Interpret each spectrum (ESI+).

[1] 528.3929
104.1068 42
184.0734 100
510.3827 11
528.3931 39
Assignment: Losses from the precursor: H2O to 510.3827. Low-mass fragments fit 104.1068 C5H14NO+. Possible markers: 104.1068 (choline). Observed at 7.8 min.

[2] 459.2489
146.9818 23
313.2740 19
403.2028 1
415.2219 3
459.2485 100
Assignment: Tentatively C=COP(=O)(O)OCC(O)COC(=O)CCCCCCCCCCCCCCC or a related isomer (C21H41O7P, [M+Na]+). (p = 0.51). Observed at 7.7 min.
Peak formulas, by exact mass: m/z 146.9818 C2H5NaO4P+ | m/z 313.2740 C19H37O3+ | m/z 415.2219 C19H37NaO6P+ (loss of C2H4O) | m/z 459.2485 precursor
Candidates for C21H41O7P [M+Na]+, with the chance of each: C=COP(=O)(O)OCC(O)COC(=O)CCCCCCCCCCCCCCC (0.25) | CCCCCCCCCCCCCCCC(=O)OCC(O)COP1(=O)OCCO1 (in silico) (0.10) | none of these (0.65)

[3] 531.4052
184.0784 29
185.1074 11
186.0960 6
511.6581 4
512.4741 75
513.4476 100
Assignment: Tentative composition C33H55O5+. This scan alone may not settle the call. Much of the strong signal is not assigned to this ion. Observed at 7.8 min.

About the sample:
Instrument: LTQ Velos ETD
Run type: pooled QC
Method: LC-MS/MS lipidomics positive mode
Dataset: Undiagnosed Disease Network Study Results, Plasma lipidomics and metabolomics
